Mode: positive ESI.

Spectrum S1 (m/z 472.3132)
m_z:86.0970 y:100 assignment:C5H12N+
m_z:200.1389 y:33 assignment:C9H18N3O2+
m_z:228.1339 y:24 assignment:C10H18N3O3+
m_z:70.0659 y:21 assignment:C4H8N+
m_z:341.2181 y:14 assignment:C16H29N4O4+
m_z:245.1857 y:11 assignment:C12H25N2O3+
m_z:183.1124 y:10 assignment:C9H15N2O2+
m_z:155.1175 y:8 assignment:C8H15N2O+
m_z:141.1021 y:7 assignment:C7H13N2O+
m_z:229.1535 y:5
Annotation: Likely formula C22H41N5O6 ([M+H]+, ion C22H42N5O6+). Retention 108 s.

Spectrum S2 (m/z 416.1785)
m_z:416.1783 y:100 assignment:C19H27N3NaO6+ precursor
m_z:86.0970 y:37 assignment:C5H12N+
m_z:269.1099 y:34 assignment:C10H18N2NaO5+
m_z:301.1515 y:19 assignment:C15H22N2NaO3+
m_z:156.0258 y:18
m_z:188.0681 y:17 assignment:C9H11NNaO2+
m_z:70.0657 y:10 assignment:C4H8N+
m_z:72.0814 y:6 assignment:C4H10N+
m_z:144.1018 y:5 assignment:C7H14NO2+
m_z:223.1038 y:4
Annotation: Tentatively Asp-Leu-Phe, CC(C)CC(NC(=O)C(N)CC(=O)O)C(=O)NC(Cc1ccccc1)C(=O)O or a related isomer (C19H27N3O6, [M+Na]+). Likely class: Polypeptides. Retention 93 s.

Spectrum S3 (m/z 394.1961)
m_z:201.1229 y:100 assignment:C9H17N2O3+
m_z:86.0969 y:64 assignment:C5H12N+
m_z:229.1178 y:29 assignment:C10H17N2O4+
m_z:120.0808 y:29 assignment:C8H10N+
m_z:156.1017 y:23 assignment:C8H14NO2+
m_z:166.0860 y:16 assignment:C9H12NO2+
m_z:141.1020 y:13 assignment:C7H13N2O+
m_z:88.0397 y:10 assignment:C3H6NO2+
m_z:69.0706 y:6 assignment:C5H9+
m_z:183.1125 y:6 assignment:C9H15N2O2+
Annotation: Tentatively Asp-Ile-Phe, CCC(C)C(NC(=O)C(N)CC(=O)O)C(=O)NC(Cc1ccccc1)C(=O)O or a related isomer (C19H27N3O6, [M+H]+). Likely class: Polypeptides. Retention 92 s.
Possible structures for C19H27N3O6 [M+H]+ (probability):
Asp-Ile-Phe, CCC(C)C(NC(=O)C(N)CC(=O)O)C(=O)NC(Cc1ccccc1)C(=O)O (0.52)
Asp-Leu-Phe, CC(C)CC(NC(=O)C(N)CC(=O)O)C(=O)NC(Cc1ccccc1)C(=O)O (0.07)
other (0.41)

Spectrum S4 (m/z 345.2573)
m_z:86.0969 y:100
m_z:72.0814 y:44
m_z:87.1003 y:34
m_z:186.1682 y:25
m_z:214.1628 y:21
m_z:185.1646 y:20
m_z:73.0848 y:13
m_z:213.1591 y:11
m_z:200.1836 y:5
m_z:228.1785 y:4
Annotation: Tentatively Val-Leu-Ile, CCC(C)C(NC(=O)C(CC(C)C)NC(=O)C(N)C(C)C)C(=O)O or a related isomer (C17H33N3O4, [M+H]+). Likely class: Polypeptides. What was isolated is the M+1 isotope of that ion. Retention 86 s.

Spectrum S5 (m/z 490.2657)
m_z:173.0918 y:100 assignment:C7H13N2O3+
m_z:70.0658 y:98 assignment:C4H8N+
m_z:120.0808 y:90 assignment:C8H10N+
m_z:86.0970 y:64 assignment:C5H12N+
m_z:72.0813 y:27 assignment:C4H10N+
m_z:159.0912 y:23 assignment:C10H11N2+
m_z:143.1175 y:22 assignment:C7H15N2O+
m_z:130.0647 y:21 assignment:C9H8N+
m_z:320.1598 y:12 assignment:C16H22N3O4+
m_z:490.2712 y:11 assignment:C24H36N5O6+ precursor
Annotation: Tentative composition C24H36N5O6+. This spectrum alone may not be enough to confirm it. Retention 96 s.
Possible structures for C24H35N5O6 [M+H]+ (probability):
CC(C)C(NC(=O)C(Cc1ccccc1)NC(=O)C1CCCN1)C(=O)NC(CCC(N)=O)C(=O)O (in silico) (0.12)
other (0.88)

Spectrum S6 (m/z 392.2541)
m_z:86.0970 y:100 assignment:C5H12N+
m_z:199.1801 y:25 assignment:C11H23N2O+
m_z:227.1751 y:20 assignment:C12H23N2O2+
m_z:120.0805 y:8 assignment:C8H10N+
m_z:70.0658 y:5 assignment:C4H8N+
m_z:69.0706 y:5 assignment:C5H9+
m_z:149.0235 y:4 assignment:C8H5O3+
m_z:347.1652 y:3
m_z:72.0814 y:3
m_z:150.0267 y:3
Annotation: Tentatively Leu-Leu-Phe, CC(C)CC(N)C(=O)NC(CC(C)C)C(=O)NC(Cc1ccccc1)C(=O)O or a related isomer (C21H33N3O4, [M+H]+). Likely class: Polypeptides. Retention 107 s.
Possible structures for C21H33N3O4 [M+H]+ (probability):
Leu-Leu-Phe, CC(C)CC(N)C(=O)NC(CC(C)C)C(=O)NC(Cc1ccccc1)C(=O)O (0.21)
Ile-Leu-Phe, CCC(C)C(N)C(=O)NC(CC(C)C)C(=O)NC(Cc1ccccc1)C(=O)O (0.05)
Leu-Ile-Phe, CCC(C)C(NC(=O)C(N)CC(C)C)C(=O)NC(Cc1ccccc1)C(=O)O (0.05)
Ile-Ile-Phe, CCC(C)C(N)C(=O)NC(C(=O)NC(Cc1ccccc1)C(=O)O)C(C)CC (0.04)
other (0.65)

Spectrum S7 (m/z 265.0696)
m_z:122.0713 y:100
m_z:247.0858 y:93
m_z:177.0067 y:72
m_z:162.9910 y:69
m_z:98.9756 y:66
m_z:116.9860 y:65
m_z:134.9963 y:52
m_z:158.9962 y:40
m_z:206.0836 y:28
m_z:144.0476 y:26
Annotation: Ion formula C12H10N4NaO2+; adduct and structure open. This ion alone may not settle the call. Retention 103 s.

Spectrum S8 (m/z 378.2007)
m_z:120.0808 y:100 assignment:C8H10N+
m_z:72.0815 y:47 assignment:C4H10N+
m_z:219.1487 y:34 assignment:C13H19N2O+
m_z:247.1436 y:26 assignment:C14H19N2O2+
m_z:378.1986 y:16 assignment:C17H29N3NaO5+ precursor
m_z:86.0967 y:8 assignment:C5H12N+
m_z:265.1155 y:4
m_z:231.1701 y:3
Annotation: Tentative composition C17H29N3NaO5+. This ion alone may not settle the call. Retention 106 s.

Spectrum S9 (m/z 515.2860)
m_z:515.2830 y:100 assignment:C25H40N4NaO6+ precursor
m_z:70.0658 y:78 assignment:C4H8N+
m_z:402.1992 y:52 assignment:C19H29N3NaO5+
m_z:86.0969 y:39 assignment:C5H12N+
m_z:303.1310 y:26
m_z:301.1945 y:22 assignment:C23H25+
m_z:300.1912 y:17 assignment:C14H26N3O4+
m_z:169.0970 y:16 assignment:C8H13N2O2+
m_z:141.1021 y:15 assignment:C7H13N2O+
m_z:158.0578 y:15 assignment:C8H9NNaO+
Annotation: Likely formula C25H40N4O6 ([M+Na]+, ion C25H40N4NaO6+). This ion alone may not settle the call. Retention 99 s.

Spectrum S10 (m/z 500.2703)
m_z:86.0970 y:100 assignment:C5H12N+
m_z:351.1653 y:13 assignment:C16H23N4O5+
m_z:70.0658 y:12 assignment:C4H8N+
m_z:369.1761 y:11 assignment:C16H25N4O6+
m_z:238.0814 y:11 assignment:C10H12N3O4+
m_z:60.0452 y:9 assignment:C2H6NO+
m_z:169.0607 y:9 assignment:C7H9N2O3+
m_z:323.1711 y:5
m_z:341.1813 y:4 assignment:C15H25N4O5+
m_z:72.0814 y:4 assignment:C4H10N+
Annotation: Tentative composition C22H38N5O8+. This spectrum alone may not be enough to confirm it. Retention 94 s.

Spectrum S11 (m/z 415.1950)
m_z:415.1945 y:100 assignment:C19H28N4NaO5+ precursor
m_z:86.0969 y:15 assignment:C5H12N+
m_z:358.1732 y:13 assignment:C17H25N3NaO4+ (C2H3NO lost)
m_z:312.1677 y:12 assignment:C16H23N3NaO2+
m_z:70.0659 y:7 assignment:C4H8N+
m_z:188.0683 y:5 assignment:C9H11NNaO2+
m_z:211.1053 y:4 assignment:C8H16N2NaO3+
m_z:72.0814 y:4 assignment:C4H10N+
m_z:340.1631 y:3 assignment:C17H23N3NaO3+ (C2H5NO2 lost)
m_z:84.0814 y:3 assignment:C5H10N+
Annotation: Tentative composition C19H28N4NaO5+. Retention 89 s.

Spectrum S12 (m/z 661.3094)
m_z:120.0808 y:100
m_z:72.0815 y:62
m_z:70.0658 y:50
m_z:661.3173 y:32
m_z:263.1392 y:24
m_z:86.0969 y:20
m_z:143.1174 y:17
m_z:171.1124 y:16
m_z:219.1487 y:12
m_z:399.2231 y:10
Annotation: By mass alone: 120.0808 C8H10N+, 86.0969 C5H12N+. Retention 100 s.

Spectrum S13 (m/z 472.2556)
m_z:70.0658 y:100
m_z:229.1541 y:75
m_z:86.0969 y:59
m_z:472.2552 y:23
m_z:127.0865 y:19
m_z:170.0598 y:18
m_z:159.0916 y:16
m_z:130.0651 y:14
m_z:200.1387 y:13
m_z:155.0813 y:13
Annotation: By mass alone: 159.0916 C10H11N2+, 155.0813 C7H11N2O2+, 130.0651 C9H8N+, 127.0865 C6H11N2O+, 86.0969 C5H12N+. Retention 106 s.

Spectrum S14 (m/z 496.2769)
m_z:70.0658 y:100 assignment:C4H8N+
m_z:169.1333 y:33 assignment:C9H17N2O+
m_z:312.1546 y:22 assignment:C14H22N3O5+
m_z:86.0969 y:20 assignment:C5H12N+
m_z:496.2783 y:17 assignment:C23H38N5O7+ precursor
m_z:383.1916 y:15 assignment:C17H27N4O6+
m_z:197.1281 y:11 assignment:C10H17N2O2+
m_z:215.1383 y:9 assignment:C10H19N2O3+
m_z:72.0815 y:7 assignment:C4H10N+
m_z:110.0715 y:5 assignment:C5H8N3+
Annotation: Tentative composition C23H38N5O7+. This ion alone may not settle the call. Retention 100 s.

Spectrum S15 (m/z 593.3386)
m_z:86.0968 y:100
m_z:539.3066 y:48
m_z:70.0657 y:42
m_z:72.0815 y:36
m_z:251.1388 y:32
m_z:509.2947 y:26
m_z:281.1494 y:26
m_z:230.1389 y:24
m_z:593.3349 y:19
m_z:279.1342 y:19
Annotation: Tentative formulas, best first: C28H54N2O7PS+ 0.33. Precursor loses 3 H2O to 539.3066. By mass alone: 86.0968 C5H12N+, 70.0657 C4H8N+. Retention 92 s.

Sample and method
Organism or sample type: Solanum tuberosum
MS platform: Orbitrap
This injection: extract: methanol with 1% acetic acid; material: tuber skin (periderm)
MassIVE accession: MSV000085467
